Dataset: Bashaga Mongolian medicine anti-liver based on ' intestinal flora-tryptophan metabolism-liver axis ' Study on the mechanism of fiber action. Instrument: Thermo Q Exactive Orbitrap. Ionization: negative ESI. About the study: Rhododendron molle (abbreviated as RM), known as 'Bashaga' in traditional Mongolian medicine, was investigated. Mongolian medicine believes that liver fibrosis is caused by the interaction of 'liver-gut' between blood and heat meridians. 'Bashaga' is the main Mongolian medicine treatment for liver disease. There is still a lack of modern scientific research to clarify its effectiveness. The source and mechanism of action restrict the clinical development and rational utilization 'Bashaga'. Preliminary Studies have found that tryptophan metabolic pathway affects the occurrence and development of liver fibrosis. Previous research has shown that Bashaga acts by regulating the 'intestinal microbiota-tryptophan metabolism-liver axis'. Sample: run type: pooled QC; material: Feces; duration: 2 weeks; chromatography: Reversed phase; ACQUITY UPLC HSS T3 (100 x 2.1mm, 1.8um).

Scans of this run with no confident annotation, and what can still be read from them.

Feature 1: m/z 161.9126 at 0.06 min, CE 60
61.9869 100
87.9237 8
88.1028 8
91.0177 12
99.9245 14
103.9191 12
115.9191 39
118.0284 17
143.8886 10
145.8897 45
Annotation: Likely inorganic or metal-containing ion. (p = 0.80) The spectrum may be mixed.

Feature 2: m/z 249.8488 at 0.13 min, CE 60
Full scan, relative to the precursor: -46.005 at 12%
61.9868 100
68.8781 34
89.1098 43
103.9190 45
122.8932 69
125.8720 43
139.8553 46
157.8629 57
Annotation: Likely inorganic or metal-containing ion. (p = 0.80)

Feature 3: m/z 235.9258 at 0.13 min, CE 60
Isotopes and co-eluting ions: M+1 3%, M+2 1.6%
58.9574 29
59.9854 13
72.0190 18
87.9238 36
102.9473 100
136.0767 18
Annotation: Likely inorganic or metal-containing ion. (p = 0.65)

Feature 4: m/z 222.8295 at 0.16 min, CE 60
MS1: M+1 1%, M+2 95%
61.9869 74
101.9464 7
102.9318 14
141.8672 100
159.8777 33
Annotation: Likely inorganic or metal-containing ion. (p = 0.80)

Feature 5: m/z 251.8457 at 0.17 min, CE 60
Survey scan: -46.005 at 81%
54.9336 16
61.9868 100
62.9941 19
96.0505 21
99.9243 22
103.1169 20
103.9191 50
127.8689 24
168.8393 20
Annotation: Likely inorganic or metal-containing ion. This scan alone may not settle the call. (p = 0.78)

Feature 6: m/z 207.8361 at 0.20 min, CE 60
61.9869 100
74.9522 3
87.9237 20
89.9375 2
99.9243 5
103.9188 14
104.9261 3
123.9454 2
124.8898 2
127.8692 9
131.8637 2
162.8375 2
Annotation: Likely inorganic or metal-containing ion. (p = 0.80) The spectrum may be mixed.

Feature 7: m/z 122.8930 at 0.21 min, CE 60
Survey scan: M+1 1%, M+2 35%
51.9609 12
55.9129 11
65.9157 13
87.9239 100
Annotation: Likely inorganic or metal-containing ion. (p = 0.65)

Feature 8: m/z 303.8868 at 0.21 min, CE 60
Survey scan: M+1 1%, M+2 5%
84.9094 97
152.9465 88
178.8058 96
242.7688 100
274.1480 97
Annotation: Likely inorganic or metal-containing ion. (p = 0.65)

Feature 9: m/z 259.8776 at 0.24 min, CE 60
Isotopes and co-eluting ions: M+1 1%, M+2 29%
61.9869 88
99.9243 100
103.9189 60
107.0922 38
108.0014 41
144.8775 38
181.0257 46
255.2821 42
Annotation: Likely inorganic or metal-containing ion. This scan alone may not settle the call. (p = 0.78)

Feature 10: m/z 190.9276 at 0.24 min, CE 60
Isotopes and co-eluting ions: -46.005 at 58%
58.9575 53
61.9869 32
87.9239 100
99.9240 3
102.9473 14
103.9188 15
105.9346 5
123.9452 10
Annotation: Likely inorganic or metal-containing ion. (p = 0.80)

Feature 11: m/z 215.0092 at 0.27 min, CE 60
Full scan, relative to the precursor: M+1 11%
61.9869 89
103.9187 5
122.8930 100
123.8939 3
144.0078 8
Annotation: Likely inorganic or metal-containing ion. (p = 0.80)

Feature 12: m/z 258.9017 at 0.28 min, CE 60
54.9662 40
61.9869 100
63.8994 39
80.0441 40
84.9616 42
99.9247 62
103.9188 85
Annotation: Likely inorganic or metal-containing ion. (p = 0.65)

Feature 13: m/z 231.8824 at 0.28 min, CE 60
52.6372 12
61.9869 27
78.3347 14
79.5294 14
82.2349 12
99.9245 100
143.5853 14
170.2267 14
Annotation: Likely inorganic or metal-containing ion. This scan alone may not settle the call. (p = 0.78)

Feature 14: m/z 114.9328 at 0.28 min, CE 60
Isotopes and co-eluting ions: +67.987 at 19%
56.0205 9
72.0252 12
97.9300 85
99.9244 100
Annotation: Likely inorganic or metal-containing ion. (p = 0.65)

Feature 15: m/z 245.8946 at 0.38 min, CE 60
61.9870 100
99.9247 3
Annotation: Likely inorganic or metal-containing ion. This scan alone may not settle the call. (p = 0.78)

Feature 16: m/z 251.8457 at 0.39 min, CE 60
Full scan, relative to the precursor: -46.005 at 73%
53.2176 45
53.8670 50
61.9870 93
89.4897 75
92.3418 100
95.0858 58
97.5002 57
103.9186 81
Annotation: Likely inorganic or metal-containing ion. This scan alone may not settle the call. (p = 0.78)
